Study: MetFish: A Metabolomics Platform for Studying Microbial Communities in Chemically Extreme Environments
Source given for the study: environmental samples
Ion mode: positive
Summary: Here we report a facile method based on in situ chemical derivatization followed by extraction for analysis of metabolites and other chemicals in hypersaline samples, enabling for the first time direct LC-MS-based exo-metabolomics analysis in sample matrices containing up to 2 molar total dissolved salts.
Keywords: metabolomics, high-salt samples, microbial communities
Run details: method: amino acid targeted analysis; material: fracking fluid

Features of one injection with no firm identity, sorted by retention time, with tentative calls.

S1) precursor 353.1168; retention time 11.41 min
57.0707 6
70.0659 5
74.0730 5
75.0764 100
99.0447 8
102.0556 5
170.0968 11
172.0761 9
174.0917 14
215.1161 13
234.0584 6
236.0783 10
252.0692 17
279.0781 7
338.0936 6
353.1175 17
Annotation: Tentative composition C16H21N2O5S+. Much of the strong signal is not assigned to this ion.

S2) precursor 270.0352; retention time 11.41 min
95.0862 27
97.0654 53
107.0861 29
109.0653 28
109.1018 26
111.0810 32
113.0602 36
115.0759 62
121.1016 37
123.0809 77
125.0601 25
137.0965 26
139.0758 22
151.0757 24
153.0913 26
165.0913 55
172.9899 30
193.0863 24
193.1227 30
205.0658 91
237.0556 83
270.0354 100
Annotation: Ranked ion formulas (unconfirmed): C12H13ClNO2S+ (score 0.62, explains 87%). Top candidate: [M+H]+ of C12H12ClNO2S. Under C12H13ClNO2S+: fragment formulas: 165.0913 C10H13O2+, 151.0757 C9H11O2+, 139.0758 C8H11O2+, 137.0965 C9H13O+, 125.0601 C7H9O2+, 123.0809 C8H11O+, 121.1016 C9H13+, 115.0759 C6H11O2+, 113.0602 C6H9O2+, 111.0810 C7H11O+, 109.0653 C7H9O+, 107.0861 C8H11+, 97.0654 C6H9O+, 95.0862 C7H11+.

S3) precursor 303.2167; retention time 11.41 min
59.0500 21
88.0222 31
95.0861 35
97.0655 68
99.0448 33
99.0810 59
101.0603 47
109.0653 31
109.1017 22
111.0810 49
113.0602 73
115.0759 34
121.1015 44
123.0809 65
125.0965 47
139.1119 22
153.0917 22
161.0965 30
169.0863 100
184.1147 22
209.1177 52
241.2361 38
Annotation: Tentative composition C16H31O5+. Confidence 0.53.
Peak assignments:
m/z 161.0965 C11H13O+
m/z 153.0917 C9H13O2+
m/z 139.1119 C9H15O+
m/z 125.0965 C8H13O+
m/z 123.0809 C8H11O+
m/z 121.1015 C9H13+
m/z 115.0759 C6H11O2+
m/z 113.0602 C6H9O2+
m/z 111.0810 C7H11O+
m/z 109.1017 C8H13+
m/z 109.0653 C7H9O+
m/z 101.0603 C5H9O2+
m/z 99.0810 C6H11O+
m/z 99.0448 C5H7O2+
m/z 97.0655 C6H9O+
m/z 95.0861 C7H11+
m/z 59.0500 C3H7O+

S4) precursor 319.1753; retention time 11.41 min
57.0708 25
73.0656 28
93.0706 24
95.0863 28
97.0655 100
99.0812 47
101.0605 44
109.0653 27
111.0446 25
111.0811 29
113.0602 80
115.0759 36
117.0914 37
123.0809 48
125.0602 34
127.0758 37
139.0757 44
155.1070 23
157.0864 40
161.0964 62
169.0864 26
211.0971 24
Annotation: Tentative composition C15H27O7+. Confidence 0.72.
Peak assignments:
m/z 169.0864 C9H13O3+
m/z 161.0964 C11H13O+
m/z 157.0864 C8H13O3+
m/z 155.1070 C9H15O2+
m/z 139.0757 C8H11O2+
m/z 127.0758 C7H11O2+
m/z 125.0602 C7H9O2+
m/z 123.0809 C8H11O+
m/z 117.0914 C6H13O2+
m/z 115.0759 C6H11O2+
m/z 113.0602 C6H9O2+
m/z 111.0811 C7H11O+
m/z 111.0446 C6H7O2+
m/z 109.0653 C7H9O+
m/z 101.0605 C5H9O2+
m/z 99.0812 C6H11O+
m/z 97.0655 C6H9O+
m/z 95.0863 C7H11+
m/z 93.0706 C7H9+
m/z 73.0656 C4H9O+
m/z 57.0708 C4H9+

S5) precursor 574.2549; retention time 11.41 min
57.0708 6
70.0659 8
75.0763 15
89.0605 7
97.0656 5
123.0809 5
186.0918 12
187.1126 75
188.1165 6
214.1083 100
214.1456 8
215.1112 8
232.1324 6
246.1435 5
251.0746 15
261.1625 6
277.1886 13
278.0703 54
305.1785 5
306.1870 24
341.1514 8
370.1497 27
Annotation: Fragments with one fitting formula: 123.0809 C8H11O+, 89.0605 C4H9O2+, 70.0659 C4H8N+, 57.0708 C4H9+.

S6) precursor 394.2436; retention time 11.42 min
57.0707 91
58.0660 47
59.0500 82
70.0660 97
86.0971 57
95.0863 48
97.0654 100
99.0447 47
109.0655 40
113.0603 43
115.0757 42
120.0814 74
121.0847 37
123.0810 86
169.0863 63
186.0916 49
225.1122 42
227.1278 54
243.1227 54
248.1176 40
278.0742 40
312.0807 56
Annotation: Ranked ion formulas (unconfirmed): C18H36NO8+ (score 0.51, explains 73%). Under C18H36NO8+: fragment formulas: 186.0916 C12H12NO+, 169.0863 C9H13O3+, 123.0810 C8H11O+, 115.0757 C6H11O2+, 113.0603 C6H9O2+, 109.0655 C7H9O+, 99.0447 C5H7O2+, 97.0654 C6H9O+, 95.0863 C7H11+, 59.0500 C3H7O+, 57.0707 C4H9+.

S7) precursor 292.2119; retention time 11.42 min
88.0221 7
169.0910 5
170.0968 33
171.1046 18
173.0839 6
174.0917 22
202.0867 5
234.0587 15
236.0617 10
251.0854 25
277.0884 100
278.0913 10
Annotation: Tentative composition C14H30NO5+. This ion alone may not settle the call. Much of the strong signal is not assigned to this ion.

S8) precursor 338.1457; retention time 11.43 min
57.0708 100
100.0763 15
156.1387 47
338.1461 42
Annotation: Ranked ion formulas (unconfirmed): C14H28NO4S2+ (score 0.63, explains 84%); C13H24NO9+ (score 0.34, explains 77%). Top candidate: [M+H]+ of C14H27NO4S2. Under C14H28NO4S2+: assigned ions: 156.1387 C9H18NO+, 100.0763 C5H10NO+, 57.0708 C4H9+.
